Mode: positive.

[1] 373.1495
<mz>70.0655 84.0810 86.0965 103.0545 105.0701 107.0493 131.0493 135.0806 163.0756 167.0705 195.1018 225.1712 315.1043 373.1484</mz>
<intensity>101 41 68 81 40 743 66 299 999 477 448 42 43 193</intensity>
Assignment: Small ions: 135.0806 C9H11O+, 107.0493 C7H7O+, 103.0545 C8H7+, 86.0965 C5H12N+, 70.0655 C4H8N+. Formula: undetermined. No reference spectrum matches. Observed at 7.3 min.

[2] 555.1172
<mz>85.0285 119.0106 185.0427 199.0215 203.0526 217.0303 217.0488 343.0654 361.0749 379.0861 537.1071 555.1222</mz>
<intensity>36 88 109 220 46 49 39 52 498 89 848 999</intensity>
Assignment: Precursor loses H2O to 537.1071, C6H8O6 to 379.0861. Ranked ion formulas (unconfirmed): C18H28NaO18+, score 0.55. Top candidate: [M+Na]+ of C18H28O18. Assuming C18H28NaO18+: assigned ions: 537.1071 C18H26NaO17+, 361.0749 C12H18NaO11+, 343.0654 C12H16NaO10+, 217.0488 C12H9O4+, 203.0526 C6H12NaO6+, 199.0215 C6H8NaO6+, 185.0427 C6H10NaO5+, 119.0106 C5H4NaO2+, 85.0285 C4H5O2+. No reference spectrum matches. Observed at 5.0 min.

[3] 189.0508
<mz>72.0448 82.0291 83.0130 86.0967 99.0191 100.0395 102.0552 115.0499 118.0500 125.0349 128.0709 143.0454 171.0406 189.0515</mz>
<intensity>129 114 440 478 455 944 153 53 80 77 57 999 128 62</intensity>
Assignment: C6H9N2O5+; most likely C6H8N2O5 as [M+H]+. No structure assigned. Observed at 2.2 min.
Peak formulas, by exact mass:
m/z 72.0448 C3H6NO+
m/z 82.0291 C4H4NO+
m/z 83.0130 C4H3O2+
m/z 99.0191 C3H3N2O2+ (loss of C3H6O3)
m/z 100.0395 C4H6NO2+ (loss of C2H3NO3)
m/z 102.0552 C4H8NO2+ (loss of C2HNO3)
m/z 115.0499 C4H7N2O2+ (loss of C2H2O3)
m/z 118.0500 C4H8NO3+ (loss of C2HNO2)
m/z 125.0349 C5H5N2O2+ (loss of CH2O2 + H2O)
m/z 143.0454 C5H7N2O3+ (loss of CH2O2)
m/z 171.0406 C6H7N2O4+ (loss of H2O)
m/z 189.0515 C6H9N2O5+ precursor
Ranked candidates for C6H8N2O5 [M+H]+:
0.18 O=C1NC(=O)C(CC(O)C(=O)O)N1 (in silico)
0.82 other

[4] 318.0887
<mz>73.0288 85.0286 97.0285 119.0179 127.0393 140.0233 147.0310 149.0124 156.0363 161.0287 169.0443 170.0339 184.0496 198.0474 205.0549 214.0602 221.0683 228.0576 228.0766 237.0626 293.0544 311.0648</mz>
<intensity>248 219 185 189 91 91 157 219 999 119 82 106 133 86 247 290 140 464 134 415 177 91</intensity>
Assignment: Precursor loses C6H10O5 to 156.0363. Small ions: 127.0393 C6H7O3+, 97.0285 C5H5O2+, 85.0286 C4H5O2+, 73.0288 C3H5O2+. Formula: undetermined. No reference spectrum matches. Observed at 1.4 min.

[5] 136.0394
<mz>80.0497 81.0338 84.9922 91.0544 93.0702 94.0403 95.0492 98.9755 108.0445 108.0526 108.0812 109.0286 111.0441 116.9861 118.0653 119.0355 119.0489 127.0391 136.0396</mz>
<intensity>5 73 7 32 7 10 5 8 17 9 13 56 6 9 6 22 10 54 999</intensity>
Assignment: C7H6NO2+; most likely C7H5NO2 as [M+H]+. No structure assigned. Observed at 7.6 min.

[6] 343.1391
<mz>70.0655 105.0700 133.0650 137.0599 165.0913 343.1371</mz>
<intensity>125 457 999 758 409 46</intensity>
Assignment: Small ions: 105.0700 C8H9+, 70.0655 C4H8N+. Ranked ion formulas (unconfirmed): C17H19N4O4+, score 0.08. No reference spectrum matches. Observed at 7.5 min.

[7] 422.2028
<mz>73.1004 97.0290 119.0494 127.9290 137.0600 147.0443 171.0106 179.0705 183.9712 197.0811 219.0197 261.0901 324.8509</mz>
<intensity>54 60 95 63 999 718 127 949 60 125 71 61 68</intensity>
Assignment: Tentative composition C18H32NO10+. Observed at 4.2 min.
Peak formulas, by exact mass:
m/z 73.1004 C5H13+
m/z 97.0290 C5H5O2+
m/z 119.0494 C8H7O+
m/z 137.0600 C8H9O2+
m/z 147.0443 C9H7O2+
m/z 179.0705 C10H11O3+
m/z 197.0811 C10H13O4+

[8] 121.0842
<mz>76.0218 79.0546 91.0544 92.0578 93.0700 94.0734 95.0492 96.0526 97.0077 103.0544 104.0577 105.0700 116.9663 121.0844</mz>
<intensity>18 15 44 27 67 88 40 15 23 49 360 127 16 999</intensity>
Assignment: Composition C8H10N+; not identified further. What was isolated is the M+1 isotope of that ion. Observed at 3.6 min.

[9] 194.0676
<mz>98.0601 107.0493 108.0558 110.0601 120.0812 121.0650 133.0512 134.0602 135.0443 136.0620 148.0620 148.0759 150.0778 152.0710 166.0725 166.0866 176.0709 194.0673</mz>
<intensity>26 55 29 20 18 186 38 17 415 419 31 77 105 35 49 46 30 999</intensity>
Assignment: Tentative composition C7H8N5O2+. Observed at 2.2 min.

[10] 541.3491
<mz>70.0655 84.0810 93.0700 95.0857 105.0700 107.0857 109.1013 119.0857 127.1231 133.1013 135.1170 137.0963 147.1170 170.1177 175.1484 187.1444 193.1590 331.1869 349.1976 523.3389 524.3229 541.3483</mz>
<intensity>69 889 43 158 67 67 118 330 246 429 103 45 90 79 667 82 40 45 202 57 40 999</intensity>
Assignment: C28H49N2O8+; most likely C28H48N2O8 as [M+H]+. No structure assigned. Observed at 7.8 min.
Peak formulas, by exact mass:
m/z 70.0655 C4H8N+
m/z 84.0810 C5H10N+
m/z 93.0700 C7H9+
m/z 95.0857 C7H11+
m/z 105.0700 C8H9+
m/z 107.0857 C8H11+
m/z 109.1013 C8H13+
m/z 119.0857 C9H11+
m/z 127.1231 C7H15N2+
m/z 133.1013 C10H13+
m/z 135.1170 C10H15+
m/z 137.0963 C9H13O+
m/z 147.1170 C11H15+
m/z 170.1177 C9H16NO2+
m/z 175.1484 C13H19+
m/z 187.1444 C9H19N2O2+
m/z 193.1590 C13H21O+
m/z 331.1869 C15H27N2O6+
m/z 349.1976 C15H29N2O7+
m/z 523.3389 C28H47N2O7+ (loss of H2O)
m/z 524.3229 C28H46NO8+ (loss of NH3)
m/z 541.3483 C28H49N2O8+ precursor

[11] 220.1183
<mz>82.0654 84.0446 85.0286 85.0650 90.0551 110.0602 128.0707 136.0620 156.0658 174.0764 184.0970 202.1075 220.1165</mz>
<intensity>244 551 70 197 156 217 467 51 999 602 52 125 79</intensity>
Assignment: [M+H]+ of C9H17NO5; probably pantothenic acid, CC(C)(CO)C(O)C(=O)NCCC(=O)O or a near isomer. Observed at 5.0 min.
Peak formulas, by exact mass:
m/z 82.0654 C5H8N+
m/z 84.0446 C4H6NO+
m/z 85.0286 C4H5O2+
m/z 85.0650 C5H9O+
m/z 90.0551 C3H8NO2+
m/z 110.0602 C6H8NO+
m/z 128.0707 C6H10NO2+ (loss of C3H8O3)
m/z 156.0658 C7H10NO3+ (loss of C2H8O2)
m/z 174.0764 C7H12NO4+ (loss of C2H6O)
m/z 184.0970 C9H14NO3+ (loss of 2 H2O)
m/z 202.1075 C9H16NO4+ (loss of H2O)
m/z 220.1165 C9H18NO5+ precursor
Ranked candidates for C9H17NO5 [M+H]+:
0.36 pantothenic acid, CC(C)(CO)C(O)C(=O)NCCC(=O)O
0.64 other

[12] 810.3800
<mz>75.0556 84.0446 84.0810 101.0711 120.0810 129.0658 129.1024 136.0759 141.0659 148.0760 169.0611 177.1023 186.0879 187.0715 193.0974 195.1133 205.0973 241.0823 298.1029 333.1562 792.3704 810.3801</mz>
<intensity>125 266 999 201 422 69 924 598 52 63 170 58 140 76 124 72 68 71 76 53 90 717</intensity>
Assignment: Small ions: 169.0611 C7H9N2O3+, 141.0659 C6H9N2O2+, 136.0759 C8H10NO+, 129.1024 C6H13N2O+, 129.0658 C5H9N2O2+, 120.0810 C8H10N+, 101.0711 C4H9N2O+, 84.0810 C5H10N+, 84.0446 C4H6NO+, 75.0556 C2H7N2O+. Often a marker: 136.0759 (tyrosine immonium), 120.0810 (phenylalanine immonium), 84.0810 (lysine or pipecolate immonium); isomers are possible. Formula: undetermined. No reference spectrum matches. Observed at 7.8 min.

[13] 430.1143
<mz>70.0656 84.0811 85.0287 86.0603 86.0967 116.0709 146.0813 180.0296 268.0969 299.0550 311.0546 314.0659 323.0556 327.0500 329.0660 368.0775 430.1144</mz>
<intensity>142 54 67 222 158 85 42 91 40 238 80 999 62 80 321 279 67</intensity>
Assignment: Tentative composition C21H20NO9+. Observed at 8.1 min.
Peak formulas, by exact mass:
m/z 70.0656 C4H8N+
m/z 84.0811 C5H10N+
m/z 85.0287 C4H5O2+
m/z 86.0603 C4H8NO+
m/z 86.0967 C5H12N+
m/z 116.0709 C5H10NO2+
m/z 146.0813 C6H12NO3+
m/z 180.0296 C8H6NO4+
m/z 268.0969 C16H14NO3+
m/z 299.0550 C16H11O6+
m/z 311.0546 C17H11O6+
m/z 314.0659 C16H12NO6+
m/z 323.0556 C18H11O6+
m/z 327.0500 C17H11O7+
m/z 329.0660 C17H13O7+
m/z 368.0775 C19H14NO7+ (loss of C2H6O2)
m/z 430.1144 C21H20NO9+ precursor

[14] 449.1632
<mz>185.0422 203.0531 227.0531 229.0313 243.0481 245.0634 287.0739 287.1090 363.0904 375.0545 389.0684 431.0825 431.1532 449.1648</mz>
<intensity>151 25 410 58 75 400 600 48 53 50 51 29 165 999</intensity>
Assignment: Precursor loses H2O to 431.1532. Ranked ion formulas (unconfirmed): C17H30NaO12+, score 0.58; C23H29O7S+, score 0.18. Top candidate: [M+Na]+ of C17H30O12. Assuming C17H30NaO12+: fragments: 431.1532 C17H28NaO11+, 363.0904 C12H20NaO11+, 287.1090 C11H20NaO7+, 287.0739 C10H16NaO8+, 245.0634 C8H14NaO7+, 243.0481 C8H12NaO7+, 229.0313 C7H10NaO7+, 227.0531 C8H12NaO6+, 203.0531 C6H12NaO6+, 185.0422 C6H10NaO5+. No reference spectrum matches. Observed at 5.6 min.

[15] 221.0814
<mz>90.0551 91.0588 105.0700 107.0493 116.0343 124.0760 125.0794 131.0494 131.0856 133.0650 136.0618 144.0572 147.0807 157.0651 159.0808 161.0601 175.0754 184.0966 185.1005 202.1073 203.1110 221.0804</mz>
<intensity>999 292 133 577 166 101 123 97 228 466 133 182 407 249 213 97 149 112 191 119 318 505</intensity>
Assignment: C12H13O4+; most likely C12H12O4 as [M+H]+. No structure assigned. Observed at 6.5 min.
Peak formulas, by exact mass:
m/z 105.0700 C8H9+
m/z 107.0493 C7H7O+
m/z 131.0494 C9H7O+ (loss of C3H6O3)
m/z 131.0856 C10H11+ (loss of C2H2O4)
m/z 133.0650 C9H9O+ (loss of C3H4O3)
m/z 144.0572 C10H8O+•
m/z 147.0807 C10H11O+ (loss of C2H2O3)
m/z 157.0651 C11H9O+ (loss of CH2O2 + H2O)
m/z 159.0808 C11H11O+ (loss of CH2O3)
m/z 161.0601 C10H9O2+ (loss of C2H4O2)
m/z 175.0754 C11H11O2+ (loss of CH2O2)
m/z 221.0804 C12H13O4+ precursor
Ranked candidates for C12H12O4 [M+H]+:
0.16 O=C1OCC2C1COC2c1ccc(O)cc1
0.84 other

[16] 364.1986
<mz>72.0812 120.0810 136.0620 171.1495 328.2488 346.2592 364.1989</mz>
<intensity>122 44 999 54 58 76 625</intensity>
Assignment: C17H26N5O4+; most likely C17H25N5O4 as [M+H]+. No structure assigned. Observed at 8.1 min.
Peak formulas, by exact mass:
m/z 72.0812 C4H10N+
m/z 120.0810 C8H10N+
m/z 136.0620 C5H6N5+
m/z 171.1495 C9H19N2O+
m/z 364.1989 C17H26N5O4+ precursor

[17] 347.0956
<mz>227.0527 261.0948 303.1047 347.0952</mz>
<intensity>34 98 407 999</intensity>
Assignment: Precursor loses CO2 to 303.1047, C3H2O3 to 261.0948. Formula: undetermined. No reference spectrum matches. Observed at 5.7 min.

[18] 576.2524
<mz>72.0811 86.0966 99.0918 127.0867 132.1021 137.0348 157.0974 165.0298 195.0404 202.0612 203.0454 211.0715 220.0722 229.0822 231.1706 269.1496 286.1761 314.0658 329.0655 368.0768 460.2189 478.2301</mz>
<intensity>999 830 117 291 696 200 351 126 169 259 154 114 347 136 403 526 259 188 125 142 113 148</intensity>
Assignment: Small ions: 157.0974 C7H13N2O2+, 132.1021 C6H14NO2+, 127.0867 C6H11N2O+, 99.0918 C5H11N2+, 86.0966 C5H12N+, 72.0811 C4H10N+. Often a marker: 86.0966 (leucine or isoleucine immonium); isomers are possible. Formula: undetermined. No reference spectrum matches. Observed at 8.2 min.

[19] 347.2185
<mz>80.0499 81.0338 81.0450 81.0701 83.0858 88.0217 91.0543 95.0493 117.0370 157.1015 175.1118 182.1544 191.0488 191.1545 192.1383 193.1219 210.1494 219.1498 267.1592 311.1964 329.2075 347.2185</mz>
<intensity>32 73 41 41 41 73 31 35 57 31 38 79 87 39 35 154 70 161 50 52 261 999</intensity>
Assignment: Precursor loses H2O to 329.2075, 2 H2O to 311.1964. Small ions: 95.0493 C6H7O+, 91.0543 C7H7+, 83.0858 C6H11+, 81.0701 C6H9+, 81.0450 C4H5N2+, 81.0338 C5H5O+, 80.0499 C5H6N+. Ranked ion formulas (unconfirmed): C16H31N2O6+, score 0.27. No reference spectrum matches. Observed at 7.8 min.

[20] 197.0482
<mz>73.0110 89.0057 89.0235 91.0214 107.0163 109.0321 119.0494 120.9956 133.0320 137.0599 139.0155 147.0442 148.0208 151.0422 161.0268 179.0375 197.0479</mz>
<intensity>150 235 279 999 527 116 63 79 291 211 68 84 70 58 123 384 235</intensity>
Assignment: C6H13O5S+; most likely C6H12O5S as [M+H]+. No structure assigned. Observed at 2.7 min.
Peak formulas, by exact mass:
m/z 73.0110 C3H5S+
m/z 89.0057 C3H5OS+
m/z 89.0235 C3H5O3+
m/z 91.0214 C3H7OS+
m/z 107.0163 C3H7O2S+ (loss of C3H6O3)
m/z 109.0321 C3H9O2S+ (loss of C3H4O3)
m/z 120.9956 C3H5O3S+ (loss of C3H8O2)
m/z 133.0320 C5H9O2S+ (loss of CH2O2 + H2O)
m/z 151.0422 C5H11O3S+ (loss of CH2O2)
m/z 161.0268 C6H9O3S+ (loss of 2 H2O)
m/z 179.0375 C6H11O4S+ (loss of H2O)
m/z 197.0479 C6H13O5S+ precursor
Ranked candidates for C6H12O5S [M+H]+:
0.17 O=C(O)C(O)CSCC(O)CO (in silico)
0.83 other

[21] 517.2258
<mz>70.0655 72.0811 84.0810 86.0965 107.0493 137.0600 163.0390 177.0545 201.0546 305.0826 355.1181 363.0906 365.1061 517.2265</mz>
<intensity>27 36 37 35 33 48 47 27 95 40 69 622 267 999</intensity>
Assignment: Tentative composition C22H38NaO12+. Observed at 8.3 min.
Peak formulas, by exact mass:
m/z 107.0493 C7H7O+
m/z 137.0600 C8H9O2+
m/z 163.0390 C9H7O3+
m/z 177.0545 C10H9O3+
m/z 201.0546 C12H9O3+
m/z 363.0906 C12H20NaO11+
m/z 365.1061 C12H22NaO11+
m/z 517.2265 C22H38NaO12+ precursor

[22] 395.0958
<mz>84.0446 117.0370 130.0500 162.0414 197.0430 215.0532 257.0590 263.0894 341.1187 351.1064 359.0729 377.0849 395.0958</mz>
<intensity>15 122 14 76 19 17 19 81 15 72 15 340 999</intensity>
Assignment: Precursor loses H2O to 377.0849, CO2 to 351.1064. Formula: undetermined. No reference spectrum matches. Observed at 6.7 min.

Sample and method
Study organism: Solanum lycopersicum
Instrument: Q Exactive
Extract: methanol-water (1:1)
Method: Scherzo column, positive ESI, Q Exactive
Material: soil
Dataset: Tomato Endophyte Positive Mode
